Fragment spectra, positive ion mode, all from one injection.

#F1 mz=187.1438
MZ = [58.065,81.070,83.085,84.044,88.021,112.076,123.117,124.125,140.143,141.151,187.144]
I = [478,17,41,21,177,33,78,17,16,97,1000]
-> Tentatively 2,2,6,6-tetramethyl-4-nitropiperidine, CC1(C)CC([N+](=O)[O-])CC(C)(C)N1 (C9H18N2O2, [M+H]+). Estimated probability 0.61. It comes off at 9.4 min.
Peak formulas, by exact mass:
- 187.144 C9H19N2O2+ (precursor)
- 112.076 C6H10NO+
- 84.044 C4H6NO+
- 83.085 C6H11+
- 58.065 C3H8N+
Possible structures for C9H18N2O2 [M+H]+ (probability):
- 2,2,6,6-tetramethyl-4-nitropiperidine, CC1(C)CC([N+](=O)[O-])CC(C)(C)N1 61%
- none of these 39%

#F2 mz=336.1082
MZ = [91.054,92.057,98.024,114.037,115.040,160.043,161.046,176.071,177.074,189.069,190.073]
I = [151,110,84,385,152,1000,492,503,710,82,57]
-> Composition C16H19N2O4S+; not identified further. Likely class: Peptidomimetics. The selected precursor is its M+1 isotope peak. Estimated probability 0.98. It comes off at 9.4 min.

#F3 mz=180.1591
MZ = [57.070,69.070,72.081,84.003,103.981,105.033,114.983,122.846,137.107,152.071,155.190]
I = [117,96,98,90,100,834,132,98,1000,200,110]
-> Unknown. It comes off at 9.4 min.

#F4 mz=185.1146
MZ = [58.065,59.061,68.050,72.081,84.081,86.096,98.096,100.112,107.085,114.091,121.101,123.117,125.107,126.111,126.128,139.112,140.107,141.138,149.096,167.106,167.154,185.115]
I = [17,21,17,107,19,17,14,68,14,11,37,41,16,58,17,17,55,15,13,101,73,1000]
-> Fragments with one fitting formula: 140.107 C8H14NO+, 125.107 C7H13N2+. It comes off at 9.4 min.

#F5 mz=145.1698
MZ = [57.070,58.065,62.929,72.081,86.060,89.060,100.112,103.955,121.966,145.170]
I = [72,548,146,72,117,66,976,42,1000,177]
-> C8H21N2+; most likely C8H20N2 as [M+H]+. No structure assigned. Likely class: Organonitrogen compounds. Estimated probability 0.98. The spectrum may be mixed. It comes off at 9.2 min.
Peak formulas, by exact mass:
- 145.170 C8H21N2+ (precursor)
- 100.112 C6H14N+
- 72.081 C4H10N+
- 58.065 C3H8N+
- 57.070 C4H9+
Possible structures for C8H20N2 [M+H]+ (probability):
- 1-N,1-N,3-N,3-N-tetramethylbutane-1,3-diamine, CC(CCN(C)C)N(C)C 8%
- 1-N,3-N-diethylbutane-1,3-diamine, CCNCCC(C)NCC 3%
- none of these 89%

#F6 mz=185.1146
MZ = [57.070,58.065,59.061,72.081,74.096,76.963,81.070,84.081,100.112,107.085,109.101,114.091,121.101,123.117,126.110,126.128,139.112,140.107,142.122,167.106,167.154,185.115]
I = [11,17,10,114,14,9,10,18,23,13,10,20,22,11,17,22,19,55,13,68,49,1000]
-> Fragments with one fitting formula: 140.107 C8H14NO+, 74.096 C4H12N+, 57.070 C4H9+. It comes off at 9.2 min.

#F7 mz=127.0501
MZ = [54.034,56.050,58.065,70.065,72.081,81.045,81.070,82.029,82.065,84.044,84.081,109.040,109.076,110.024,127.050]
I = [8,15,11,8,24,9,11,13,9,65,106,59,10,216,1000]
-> Tentatively Thymine, Cc1cnc(O)nc1O (C5H6N2O2, [M+H]+). Likely class: Diazines. Estimated probability 0.61. It comes off at 9.1 min.
Peak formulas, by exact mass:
- 127.050 C5H7N2O2+ (precursor)
- 110.024 C5H4NO2+
- 109.040 C5H5N2O+
- 84.044 C4H6NO+
- 82.029 C4H4NO+
- 81.045 C4H5N2+
- 56.050 C3H6N+
Possible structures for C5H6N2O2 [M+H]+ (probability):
- Thymine, Cc1cnc(O)nc1O 61%
- 5-methyl-1,2-dihydropyridazine-3,4-dione, Cc1c[nH][nH]c(=O)c1=O 12%
- none of these 27%

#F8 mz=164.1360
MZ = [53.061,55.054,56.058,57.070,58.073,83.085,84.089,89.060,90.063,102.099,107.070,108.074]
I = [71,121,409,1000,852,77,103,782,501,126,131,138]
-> Mass differences fit C4H8 to 108.074. It comes off at 9.3 min.

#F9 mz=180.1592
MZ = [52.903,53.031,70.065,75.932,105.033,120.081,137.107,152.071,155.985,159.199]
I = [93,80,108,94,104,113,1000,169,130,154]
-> No confident match or formula. It comes off at 9.3 min.

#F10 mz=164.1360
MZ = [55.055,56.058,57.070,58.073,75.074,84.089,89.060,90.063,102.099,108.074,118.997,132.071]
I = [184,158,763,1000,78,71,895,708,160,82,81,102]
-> No confident match or formula. It comes off at 9.5 min.

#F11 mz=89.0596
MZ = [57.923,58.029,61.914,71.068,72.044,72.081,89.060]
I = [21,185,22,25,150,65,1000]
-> Best ion formula, uncertain: C4H9O2+. May be an in-source fragment. It comes off at 9.5 min.

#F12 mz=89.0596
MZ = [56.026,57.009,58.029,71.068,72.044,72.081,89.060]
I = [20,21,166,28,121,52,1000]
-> Best ion formula, uncertain: C4H9O2+. May be an in-source fragment. It comes off at 9.2 min.

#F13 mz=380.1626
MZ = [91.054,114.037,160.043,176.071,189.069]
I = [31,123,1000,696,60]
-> Ranked ion formulas (unconfirmed): C18H26N3O4S+ (score 0.89, explains 100%). Top candidate: [M+H]+ of C18H25N3O4S. If C18H26N3O4S+: peaks explained: 176.071 C10H10NO2+, 160.043 C6H10NO2S+, 114.037 C5H8NS+. It comes off at 9.4 min.

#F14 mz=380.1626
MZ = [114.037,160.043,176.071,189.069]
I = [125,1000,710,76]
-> Ranked ion formulas (unconfirmed): C18H26N3O4S+ (score 0.87, explains 100%). Top candidate: [M+H]+ of C18H25N3O4S. If C18H26N3O4S+: fragments: 176.071 C10H10NO2+, 160.043 C6H10NO2S+, 114.037 C5H8NS+. It comes off at 9.2 min.

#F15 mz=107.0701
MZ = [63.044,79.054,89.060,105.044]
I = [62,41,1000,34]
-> Tentatively Diethylene glycol, OCCOCCO or a related isomer (C4H10O3, [M+H]+). Likely class: Organooxygen compounds. Estimated probability 0.52. It comes off at 9.4 min.
Peak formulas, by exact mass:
- 89.060 C4H9O2+
- 63.044 C2H7O2+
Possible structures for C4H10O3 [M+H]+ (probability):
- Diethylene glycol, OCCOCCO 47%
- none of these 53%

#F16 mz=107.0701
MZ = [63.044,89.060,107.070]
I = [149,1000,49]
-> Tentatively Diethylene glycol, OCCOCCO or a related isomer (C4H10O3, [M+H]+). Likely class: Organooxygen compounds. Estimated probability 0.52. It comes off at 9.5 min.
Peak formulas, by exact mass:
- 107.070 C4H11O3+ (precursor)
- 89.060 C4H9O2+
- 63.044 C2H7O2+
Possible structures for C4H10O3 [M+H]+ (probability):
- Diethylene glycol, OCCOCCO 47%
- none of these 53%

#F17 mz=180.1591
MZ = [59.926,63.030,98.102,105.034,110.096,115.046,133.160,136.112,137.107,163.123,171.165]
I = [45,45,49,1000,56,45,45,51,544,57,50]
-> No confident match or formula. It comes off at 9.5 min.

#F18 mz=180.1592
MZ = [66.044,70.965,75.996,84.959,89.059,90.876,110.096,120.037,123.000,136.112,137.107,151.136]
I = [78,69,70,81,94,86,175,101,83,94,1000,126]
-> No confident match or formula. It comes off at 9.1 min.

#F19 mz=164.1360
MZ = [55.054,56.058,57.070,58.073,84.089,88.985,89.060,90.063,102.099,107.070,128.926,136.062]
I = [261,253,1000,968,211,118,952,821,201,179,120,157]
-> Unknown. It comes off at 9.2 min.

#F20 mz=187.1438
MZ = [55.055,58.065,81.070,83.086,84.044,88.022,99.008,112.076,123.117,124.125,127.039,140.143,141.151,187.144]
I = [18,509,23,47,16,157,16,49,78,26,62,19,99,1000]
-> Tentatively 2,2,6,6-tetramethyl-4-nitropiperidine, CC1(C)CC([N+](=O)[O-])CC(C)(C)N1 (C9H18N2O2, [M+H]+). Estimated probability 0.60. It comes off at 9.6 min.
Peak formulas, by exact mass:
- 187.144 C9H19N2O2+ (precursor)
- 112.076 C6H10NO+
- 83.086 C6H11+
- 81.070 C6H9+
- 58.065 C3H8N+
Possible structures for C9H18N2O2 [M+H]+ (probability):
- 2,2,6,6-tetramethyl-4-nitropiperidine, CC1(C)CC([N+](=O)[O-])CC(C)(C)N1 60%
- none of these 40%

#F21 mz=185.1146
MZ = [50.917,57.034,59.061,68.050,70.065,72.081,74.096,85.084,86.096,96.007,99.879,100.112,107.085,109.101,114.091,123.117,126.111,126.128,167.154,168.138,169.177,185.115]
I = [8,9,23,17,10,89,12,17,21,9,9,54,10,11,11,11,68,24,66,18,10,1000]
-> Fragments with one fitting formula: 114.091 C6H12NO+, 74.096 C4H12N+. It comes off at 9.5 min.

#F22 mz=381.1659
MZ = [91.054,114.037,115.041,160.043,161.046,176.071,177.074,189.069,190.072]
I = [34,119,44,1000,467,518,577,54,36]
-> Best ion formula, uncertain: C18H30KO6+. This ion alone may not settle the call. Much of the strong signal is not assigned to this ion. It comes off at 9.4 min.

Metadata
Organism: Mus musculus
MS platform: Thermo Exactive Plus Orbitrap
Time: 9 h
Genotype: wild type
Material: bone marrow-derived macrophages
Method: HILIC, positive mode
Treatment: cystine starvation
Sample: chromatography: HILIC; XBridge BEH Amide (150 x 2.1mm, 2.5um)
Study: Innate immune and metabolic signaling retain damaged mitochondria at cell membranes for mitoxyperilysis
